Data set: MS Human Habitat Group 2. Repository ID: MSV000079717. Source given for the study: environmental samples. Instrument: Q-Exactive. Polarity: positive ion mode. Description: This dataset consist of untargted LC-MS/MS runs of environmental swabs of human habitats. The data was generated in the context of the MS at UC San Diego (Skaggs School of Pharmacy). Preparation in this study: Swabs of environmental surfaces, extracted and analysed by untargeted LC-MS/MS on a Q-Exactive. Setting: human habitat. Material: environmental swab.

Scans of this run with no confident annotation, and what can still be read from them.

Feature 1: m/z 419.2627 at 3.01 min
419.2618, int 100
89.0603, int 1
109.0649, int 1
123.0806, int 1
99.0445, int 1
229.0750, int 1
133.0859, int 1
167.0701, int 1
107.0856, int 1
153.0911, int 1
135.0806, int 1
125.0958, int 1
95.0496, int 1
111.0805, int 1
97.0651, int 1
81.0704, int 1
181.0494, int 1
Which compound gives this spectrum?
Ion C19H40NaO8+, likely [M+Na]+ of C19H40O8; structure open. This ion alone may not settle the call. Confidence 0.71.
Assigned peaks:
- 419.2618 = C19H40NaO8+ (precursor)
- 167.0701 = C9H11O3+
- 153.0911 = C9H13O2+
- 135.0806 = C9H11O+
- 133.0859 = C6H13O3+
- 125.0958 = C8H13O+
- 123.0806 = C8H11O+
- 111.0805 = C7H11O+
- 109.0649 = C7H9O+
- 107.0856 = C8H11+
- 99.0445 = C5H7O2+
- 97.0651 = C6H9O+
- 95.0496 = C6H7O+
- 89.0603 = C4H9O2+
- 81.0704 = C6H9+

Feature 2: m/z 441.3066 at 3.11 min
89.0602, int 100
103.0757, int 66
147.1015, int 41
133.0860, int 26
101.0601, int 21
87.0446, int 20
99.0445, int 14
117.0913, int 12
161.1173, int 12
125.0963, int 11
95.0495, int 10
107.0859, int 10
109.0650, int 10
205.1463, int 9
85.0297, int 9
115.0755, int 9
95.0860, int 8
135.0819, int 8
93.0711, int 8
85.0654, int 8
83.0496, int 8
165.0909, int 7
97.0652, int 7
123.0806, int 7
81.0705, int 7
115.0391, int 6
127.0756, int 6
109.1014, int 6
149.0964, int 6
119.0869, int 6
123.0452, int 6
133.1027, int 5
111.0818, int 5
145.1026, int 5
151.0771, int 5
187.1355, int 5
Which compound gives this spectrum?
Ion C21H45O9+, likely [M+H]+ of C21H44O9; structure open. Class: Organooxygen compounds. Confidence 0.80.
Assigned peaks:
- 165.0909 = C10H13O2+
- 161.1173 = C8H17O3+
- 149.0964 = C10H13O+
- 147.1015 = C7H15O3+
- 133.0860 = C6H13O3+
- 127.0756 = C7H11O2+
- 125.0963 = C8H13O+
- 123.0806 = C8H11O+
- 123.0452 = C7H7O2+
- 117.0913 = C6H13O2+
- 115.0755 = C6H11O2+
- 115.0391 = C5H7O3+
- 109.1014 = C8H13+
- 109.0650 = C7H9O+
- 107.0859 = C8H11+
- 103.0757 = C5H11O2+
- 101.0601 = C5H9O2+
- 99.0445 = C5H7O2+
- 97.0652 = C6H9O+
- 95.0860 = C7H11+
- 95.0495 = C6H7O+
- 89.0602 = C4H9O2+
- 87.0446 = C4H7O2+
- 85.0654 = C5H9O+
- 83.0496 = C5H7O+
- 81.0705 = C6H9+

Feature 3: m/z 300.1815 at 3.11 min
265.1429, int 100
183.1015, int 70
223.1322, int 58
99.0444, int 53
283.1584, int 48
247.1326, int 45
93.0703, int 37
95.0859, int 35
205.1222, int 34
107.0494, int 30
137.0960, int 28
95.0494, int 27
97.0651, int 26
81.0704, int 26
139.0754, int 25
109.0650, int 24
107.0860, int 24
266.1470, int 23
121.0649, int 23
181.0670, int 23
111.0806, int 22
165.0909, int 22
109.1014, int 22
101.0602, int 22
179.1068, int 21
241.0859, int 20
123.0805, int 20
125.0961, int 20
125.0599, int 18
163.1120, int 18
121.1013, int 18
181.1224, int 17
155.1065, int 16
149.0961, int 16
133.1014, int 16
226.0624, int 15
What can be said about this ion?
Ion C15H26NO5+, likely [M+NH4]+ of C15H22O5; structure open. Confidence 0.97.
Assigned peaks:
- 247.1326 = C15H19O3+ (loss of 2 H2O + NH3)
- 205.1222 = C13H17O2+ (loss of C2H9NO3)
- 183.1015 = C10H15O3+ (loss of C5H11NO2)
- 181.1224 = C11H17O2+ (loss of C4H9NO3)
- 179.1068 = C11H15O2+ (loss of C4H11NO3)
- 165.0909 = C10H13O2+ (loss of C5H13NO3)
- 163.1120 = C11H15O+ (loss of C4H11NO4)
- 155.1065 = C9H15O2+ (loss of C6H11NO3)
- 149.0961 = C10H13O+ (loss of C5H13NO4)
- 139.0754 = C8H11O2+ (loss of C7H15NO3)
- 137.0960 = C9H13O+ (loss of C6H13NO4)
- 133.1014 = C10H13+ (loss of C5H13NO5)
- 125.0961 = C8H13O+ (loss of C7H13NO4)
- 125.0599 = C7H9O2+ (loss of C8H17NO3)
- 123.0805 = C8H11O+ (loss of C7H15NO4)
- 121.1013 = C9H13+ (loss of C6H13NO5)
- 121.0649 = C8H9O+ (loss of C7H17NO4)
- 111.0806 = C7H11O+ (loss of C8H15NO4)
- 109.1014 = C8H13+ (loss of C7H13NO5)
- 109.0650 = C7H9O+ (loss of C8H17NO4)
- 107.0860 = C8H11+ (loss of C7H15NO5)
- 107.0494 = C7H7O+ (loss of C8H19NO4)
- 101.0602 = C5H9O2+ (loss of C10H17NO3)
- 99.0444 = C5H7O2+
- 97.0651 = C6H9O+
- 95.0859 = C7H11+
- 95.0494 = C6H7O+
- 93.0703 = C7H9+
- 81.0704 = C6H9+

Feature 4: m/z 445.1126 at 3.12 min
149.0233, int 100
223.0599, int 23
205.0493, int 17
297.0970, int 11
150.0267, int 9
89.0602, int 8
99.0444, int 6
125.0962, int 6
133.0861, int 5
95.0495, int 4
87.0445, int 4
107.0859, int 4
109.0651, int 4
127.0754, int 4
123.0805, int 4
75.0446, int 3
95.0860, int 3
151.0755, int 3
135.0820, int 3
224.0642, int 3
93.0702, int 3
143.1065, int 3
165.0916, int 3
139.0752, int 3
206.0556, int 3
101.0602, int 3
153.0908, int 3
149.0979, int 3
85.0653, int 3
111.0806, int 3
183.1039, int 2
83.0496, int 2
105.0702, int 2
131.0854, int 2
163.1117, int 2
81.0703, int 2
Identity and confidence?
Best ion formula, uncertain: C22H21O10+. Confidence 0.59.
Assigned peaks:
- 297.0970 = C14H17O7+ (loss of C8H4O3)
- 223.0599 = C11H11O5+
- 205.0493 = C11H9O4+
- 149.0233 = C8H5O3+
- 133.0861 = C6H13O3+
- 127.0754 = C7H11O2+
- 125.0962 = C8H13O+
- 109.0651 = C7H9O+
- 107.0859 = C8H11+
- 99.0444 = C5H7O2+
- 95.0495 = C6H7O+
- 89.0602 = C4H9O2+
- 87.0445 = C4H7O2+

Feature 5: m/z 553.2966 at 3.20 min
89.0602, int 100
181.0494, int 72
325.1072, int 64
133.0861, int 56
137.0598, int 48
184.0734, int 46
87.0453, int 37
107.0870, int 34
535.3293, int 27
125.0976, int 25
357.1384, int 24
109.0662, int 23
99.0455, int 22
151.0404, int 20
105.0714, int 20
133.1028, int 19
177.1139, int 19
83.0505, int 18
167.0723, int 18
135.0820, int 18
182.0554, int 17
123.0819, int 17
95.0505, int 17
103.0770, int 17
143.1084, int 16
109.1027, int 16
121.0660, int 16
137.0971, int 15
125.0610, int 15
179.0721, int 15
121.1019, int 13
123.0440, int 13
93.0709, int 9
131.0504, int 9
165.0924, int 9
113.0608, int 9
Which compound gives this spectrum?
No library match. Formula: undetermined. Low-mass fragments fit 133.0861 C6H13O3+, 123.0440 C7H7O2+, 121.1019 C9H13+, 89.0602 C4H9O2+. Often a marker: 133.0861 (polyethylene glycol unit), 89.0602 (polyethylene glycol unit); isomers are possible.

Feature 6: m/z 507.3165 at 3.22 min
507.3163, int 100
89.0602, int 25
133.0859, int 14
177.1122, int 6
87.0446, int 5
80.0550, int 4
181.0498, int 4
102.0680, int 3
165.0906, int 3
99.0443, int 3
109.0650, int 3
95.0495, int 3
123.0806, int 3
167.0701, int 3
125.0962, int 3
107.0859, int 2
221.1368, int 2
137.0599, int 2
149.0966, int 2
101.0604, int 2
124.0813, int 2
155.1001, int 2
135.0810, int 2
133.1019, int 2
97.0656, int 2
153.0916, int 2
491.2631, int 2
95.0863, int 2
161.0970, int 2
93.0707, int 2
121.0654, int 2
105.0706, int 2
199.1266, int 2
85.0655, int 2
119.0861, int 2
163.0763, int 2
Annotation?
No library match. Ranked ion formulas (unconfirmed): C25H47O10+ (score 0.69, explains 79%). Top candidate: [M+H]+ of C25H46O10. Assuming C25H47O10+: assigned ions: 181.0498 C9H9O4+, 177.1122 C8H17O4+, 167.0701 C9H11O3+, 165.0906 C10H13O2+, 163.0763 C10H11O2+, 161.0970 C11H13O+, 153.0916 C9H13O2+, 149.0966 C10H13O+, 137.0599 C8H9O2+, 135.0810 C9H11O+, 133.1019 C10H13+, 133.0859 C6H13O3+, 125.0962 C8H13O+, 123.0806 C8H11O+, 121.0654 C8H9O+, 119.0861 C9H11+, 109.0650 C7H9O+, 107.0859 C8H11+, 105.0706 C8H9+, 101.0604 C5H9O2+, 99.0443 C5H7O2+, 97.0656 C6H9O+, 95.0863 C7H11+, 95.0495 C6H7O+, 93.0707 C7H9+, 89.0602 C4H9O2+, 87.0446 C4H7O2+, 85.0655 C5H9O+.

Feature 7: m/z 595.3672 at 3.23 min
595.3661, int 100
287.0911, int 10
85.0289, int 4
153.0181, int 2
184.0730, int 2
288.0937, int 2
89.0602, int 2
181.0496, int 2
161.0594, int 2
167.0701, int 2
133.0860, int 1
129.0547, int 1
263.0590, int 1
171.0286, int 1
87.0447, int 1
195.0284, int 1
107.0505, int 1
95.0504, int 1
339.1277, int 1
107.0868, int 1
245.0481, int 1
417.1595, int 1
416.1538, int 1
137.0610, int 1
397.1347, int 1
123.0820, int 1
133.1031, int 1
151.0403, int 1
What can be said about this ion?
Ion C27H56NaO12+, likely [M+Na]+ of C27H56O12; structure open. Class: Organooxygen compounds. This ion alone may not settle the call. Confidence 0.87.
Assigned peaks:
- 595.3661 = C27H56NaO12+ (precursor)
- 339.1277 = C11H24NaO10+
- 195.0284 = C9H7O5+
- 184.0730 = C9H12O4+•
- 181.0496 = C9H9O4+
- 171.0286 = C7H7O5+
- 167.0701 = C9H11O3+
- 161.0594 = C10H9O2+
- 153.0181 = C7H5O4+
- 151.0403 = C8H7O3+
- 133.0860 = C6H13O3+
- 129.0547 = C6H9O3+
- 89.0602 = C4H9O2+
- 87.0447 = C4H7O2+
- 85.0289 = C4H5O2+

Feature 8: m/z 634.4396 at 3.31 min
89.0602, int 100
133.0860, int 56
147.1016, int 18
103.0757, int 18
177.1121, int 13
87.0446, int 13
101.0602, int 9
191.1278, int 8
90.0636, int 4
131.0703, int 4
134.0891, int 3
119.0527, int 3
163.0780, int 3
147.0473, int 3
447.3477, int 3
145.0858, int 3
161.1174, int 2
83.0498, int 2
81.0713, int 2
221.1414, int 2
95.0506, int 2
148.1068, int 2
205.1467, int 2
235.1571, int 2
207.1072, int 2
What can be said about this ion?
Ion C29H64NO13+, likely [M+NH4]+ of C29H60O13; structure open. Class: Organooxygen compounds. Confidence 0.85.
Assigned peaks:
- 191.1278 = C9H19O4+
- 177.1121 = C8H17O4+
- 147.1016 = C7H15O3+
- 133.0860 = C6H13O3+
- 103.0757 = C5H11O2+
- 101.0602 = C5H9O2+
- 89.0602 = C4H9O2+
- 87.0446 = C4H7O2+
Candidates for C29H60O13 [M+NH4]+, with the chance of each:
- CCCCOCCOCCOCCOCCOCCOCCOCCOCCOCCOCCOCCOCCOC 0.13
- none of these 0.87

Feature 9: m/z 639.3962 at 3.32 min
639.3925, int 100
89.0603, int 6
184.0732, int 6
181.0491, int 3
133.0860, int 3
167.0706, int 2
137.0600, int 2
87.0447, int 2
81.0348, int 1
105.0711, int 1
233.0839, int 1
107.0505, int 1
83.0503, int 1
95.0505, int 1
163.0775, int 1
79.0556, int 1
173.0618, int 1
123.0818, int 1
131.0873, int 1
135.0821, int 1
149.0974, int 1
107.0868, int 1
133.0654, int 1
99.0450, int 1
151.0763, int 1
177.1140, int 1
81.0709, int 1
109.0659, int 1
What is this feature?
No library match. Formula: undetermined. Low-mass fragments fit 167.0706 C9H11O3+, 137.0600 C8H9O2+, 133.0860 C6H13O3+, 89.0603 C4H9O2+, 87.0447 C4H7O2+. Often a marker: 133.0860 (polyethylene glycol unit), 89.0603 (polyethylene glycol unit); isomers are possible.

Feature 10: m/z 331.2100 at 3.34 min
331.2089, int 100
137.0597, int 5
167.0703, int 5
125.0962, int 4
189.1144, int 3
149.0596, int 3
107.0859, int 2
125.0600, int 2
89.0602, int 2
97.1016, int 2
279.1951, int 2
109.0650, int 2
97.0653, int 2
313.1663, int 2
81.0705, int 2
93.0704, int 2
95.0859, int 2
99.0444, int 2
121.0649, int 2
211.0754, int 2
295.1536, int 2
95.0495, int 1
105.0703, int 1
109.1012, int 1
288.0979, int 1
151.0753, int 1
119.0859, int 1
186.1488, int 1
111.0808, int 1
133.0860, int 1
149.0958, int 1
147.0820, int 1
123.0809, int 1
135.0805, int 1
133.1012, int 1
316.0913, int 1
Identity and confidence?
Best ion formula, uncertain: C13H27N6O4+. The call may need more than this one scan. Confidence 0.56.
Assigned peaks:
- 331.2089 = C13H27N6O4+ (precursor)
- 189.1144 = C10H13N4+ (loss of C3H14N2O4)
- 186.1488 = C10H20NO2+ (loss of C3H7N5O2)
- 167.0703 = C9H11O3+ (loss of C4H16N6O)
- 151.0753 = C9H11O2+ (loss of C4H16N6O2)
- 149.0596 = C9H9O2+ (loss of C4H18N6O2)
- 137.0597 = C8H9O2+ (loss of C5H18N6O2)
- 135.0805 = C9H11O+ (loss of C4H16N6O3)
- 133.0860 = C6H13O3+ (loss of C7H14N6O)
- 125.0962 = C8H13O+
- 125.0600 = C7H9O2+
- 123.0809 = C8H11O+
- 121.0649 = C8H9O+
- 119.0859 = C9H11+
- 111.0808 = C7H11O+
- 109.1012 = C8H13+
- 109.0650 = C7H9O+
- 107.0859 = C8H11+
- 105.0703 = C8H9+
- 99.0444 = C5H7O2+
- 97.1016 = C7H13+
- 97.0653 = C6H9O+
- 95.0859 = C7H11+
- 95.0495 = C6H7O+
- 93.0704 = C7H9+
- 89.0602 = C4H9O2+
- 81.0705 = C6H9+

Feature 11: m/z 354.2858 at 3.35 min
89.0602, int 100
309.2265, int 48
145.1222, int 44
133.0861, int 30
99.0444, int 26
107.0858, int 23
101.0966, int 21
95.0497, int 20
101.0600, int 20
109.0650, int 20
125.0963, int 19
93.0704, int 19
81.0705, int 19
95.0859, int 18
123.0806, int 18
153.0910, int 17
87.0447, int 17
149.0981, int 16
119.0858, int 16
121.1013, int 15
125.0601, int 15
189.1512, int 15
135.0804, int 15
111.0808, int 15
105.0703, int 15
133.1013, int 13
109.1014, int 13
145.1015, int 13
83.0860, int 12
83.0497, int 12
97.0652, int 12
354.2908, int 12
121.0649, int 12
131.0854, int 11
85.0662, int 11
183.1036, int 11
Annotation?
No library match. Formula: undetermined. Low-mass fragments fit 145.1222 C8H17O2+, 145.1015 C11H13+, 135.0804 C9H11O+, 133.1013 C10H13+, 133.0861 C6H13O3+, 131.0854 C10H11+, 125.0963 C8H13O+, 125.0601 C7H9O2+, 123.0806 C8H11O+, 121.1013 C9H13+, 121.0649 C8H9O+, 119.0858 C9H11+, 111.0808 C7H11O+, 109.1014 C8H13+, 109.0650 C7H9O+, 107.0858 C8H11+, 105.0703 C8H9+, 101.0966 C6H13O+, 101.0600 C5H9O2+, 99.0444 C5H7O2+, 97.0652 C6H9O+, 95.0859 C7H11+, 95.0497 C6H7O+, 93.0704 C7H9+, 89.0602 C4H9O2+, 87.0447 C4H7O2+, 83.0860 C6H11+, 83.0497 C5H7O+, 81.0705 C6H9+. Often a marker: 133.0861 (polyethylene glycol unit), 89.0602 (polyethylene glycol unit); isomers are possible.

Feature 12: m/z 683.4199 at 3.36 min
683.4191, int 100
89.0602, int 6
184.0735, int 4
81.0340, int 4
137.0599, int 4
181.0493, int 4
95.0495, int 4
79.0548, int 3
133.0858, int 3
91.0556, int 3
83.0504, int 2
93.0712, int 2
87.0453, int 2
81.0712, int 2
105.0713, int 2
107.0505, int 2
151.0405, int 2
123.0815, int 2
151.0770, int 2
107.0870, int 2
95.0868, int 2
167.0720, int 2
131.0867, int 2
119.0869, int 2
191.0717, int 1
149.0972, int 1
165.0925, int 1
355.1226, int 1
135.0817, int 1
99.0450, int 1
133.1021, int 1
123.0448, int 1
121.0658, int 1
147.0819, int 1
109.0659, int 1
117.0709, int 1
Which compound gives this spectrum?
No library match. Formula: undetermined. Low-mass fragments fit 133.0858 C6H13O3+, 123.0448 C7H7O2+, 95.0495 C6H7O+, 89.0602 C4H9O2+, 81.0340 C5H5O+, 79.0548 C6H7+. Often a marker: 133.0858 (polyethylene glycol unit), 89.0602 (polyethylene glycol unit); isomers are possible.

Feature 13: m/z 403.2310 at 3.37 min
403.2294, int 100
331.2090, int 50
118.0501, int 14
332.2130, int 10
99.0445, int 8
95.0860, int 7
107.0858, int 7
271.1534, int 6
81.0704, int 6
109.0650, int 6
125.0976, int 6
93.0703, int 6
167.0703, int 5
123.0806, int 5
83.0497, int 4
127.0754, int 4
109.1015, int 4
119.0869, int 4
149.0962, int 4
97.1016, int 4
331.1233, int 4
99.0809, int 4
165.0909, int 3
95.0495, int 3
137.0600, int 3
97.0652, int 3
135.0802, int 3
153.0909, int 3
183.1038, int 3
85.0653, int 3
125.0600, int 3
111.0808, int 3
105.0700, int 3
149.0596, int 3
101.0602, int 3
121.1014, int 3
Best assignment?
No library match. Formula: undetermined. Low-mass fragments fit 149.0962 C10H13O+, 137.0600 C8H9O2+, 135.0802 C9H11O+, 127.0754 C7H11O2+, 125.0600 C7H9O2+, 123.0806 C8H11O+, 121.1014 C9H13+, 118.0501 C4H8NO3+, 111.0808 C7H11O+, 109.1015 C8H13+, 109.0650 C7H9O+, 107.0858 C8H11+, 105.0700 C8H9+, 101.0602 C5H9O2+, 99.0809 C6H11O+, 99.0445 C5H7O2+, 97.1016 C7H13+, 97.0652 C6H9O+, 95.0860 C7H11+, 95.0495 C6H7O+, 93.0703 C7H9+, 85.0653 C5H9O+, 83.0497 C5H7O+, 81.0704 C6H9+.

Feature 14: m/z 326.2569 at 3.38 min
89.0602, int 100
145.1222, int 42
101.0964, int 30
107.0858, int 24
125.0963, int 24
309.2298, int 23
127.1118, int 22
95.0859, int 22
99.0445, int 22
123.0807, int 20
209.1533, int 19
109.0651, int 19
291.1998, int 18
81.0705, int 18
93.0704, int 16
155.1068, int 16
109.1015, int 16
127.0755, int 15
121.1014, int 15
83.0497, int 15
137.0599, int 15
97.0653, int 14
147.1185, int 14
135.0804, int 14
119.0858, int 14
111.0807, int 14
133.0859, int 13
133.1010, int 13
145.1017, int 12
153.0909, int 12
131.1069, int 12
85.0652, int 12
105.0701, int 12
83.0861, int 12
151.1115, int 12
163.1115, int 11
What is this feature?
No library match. Formula: undetermined. Low-mass fragments fit 145.1017 C11H13+, 133.1010 C10H13+, 125.0963 C8H13O+, 123.0807 C8H11O+, 121.1014 C9H13+, 119.0858 C9H11+, 111.0807 C7H11O+, 109.1015 C8H13+, 109.0651 C7H9O+, 107.0858 C8H11+, 105.0701 C8H9+, 101.0964 C6H13O+, 99.0445 C5H7O2+, 97.0653 C6H9O+, 95.0859 C7H11+, 93.0704 C7H9+, 89.0602 C4H9O2+, 85.0652 C5H9O+, 83.0861 C6H11+, 83.0497 C5H7O+, 81.0705 C6H9+. Often a marker: 89.0602 (polyethylene glycol unit); isomers are possible.

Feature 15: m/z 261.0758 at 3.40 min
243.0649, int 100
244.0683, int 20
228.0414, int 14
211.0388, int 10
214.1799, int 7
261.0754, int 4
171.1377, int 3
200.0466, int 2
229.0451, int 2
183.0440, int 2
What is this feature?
Ion C14H13O5+, likely [M+H]+ of C14H12O5; structure open. Confidence 0.72.
Assigned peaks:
- 261.0754 = C14H13O5+ (precursor)
- 243.0649 = C14H11O4+ (loss of H2O)
- 228.0414 = C13H8O4+•
- 211.0388 = C13H7O3+ (loss of CH6O2)
Candidates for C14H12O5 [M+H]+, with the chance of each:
- 2-Methoxystypandrone, COC1=CC(=O)c2c(cc(C)c(C(C)=O)c2O)C1=O 0.12
- none of these 0.88

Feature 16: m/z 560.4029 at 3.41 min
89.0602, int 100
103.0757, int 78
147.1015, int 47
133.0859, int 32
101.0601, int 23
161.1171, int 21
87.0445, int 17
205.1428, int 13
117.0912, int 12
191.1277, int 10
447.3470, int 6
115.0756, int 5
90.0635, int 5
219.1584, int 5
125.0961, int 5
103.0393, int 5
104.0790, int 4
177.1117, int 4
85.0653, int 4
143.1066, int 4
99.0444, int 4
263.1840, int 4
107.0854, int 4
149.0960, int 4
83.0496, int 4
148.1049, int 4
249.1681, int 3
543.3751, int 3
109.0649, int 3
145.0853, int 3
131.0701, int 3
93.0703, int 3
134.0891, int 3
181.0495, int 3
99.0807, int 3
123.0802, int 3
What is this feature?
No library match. Formula: undetermined. Low-mass fragments fit 161.1171 C8H17O3+, 147.1015 C7H15O3+, 133.0859 C6H13O3+, 117.0912 C6H13O2+, 115.0756 C6H11O2+, 103.0757 C5H11O2+, 101.0601 C5H9O2+, 89.0602 C4H9O2+, 87.0445 C4H7O2+. Often a marker: 133.0859 (polyethylene glycol unit), 89.0602 (polyethylene glycol unit); isomers are possible.
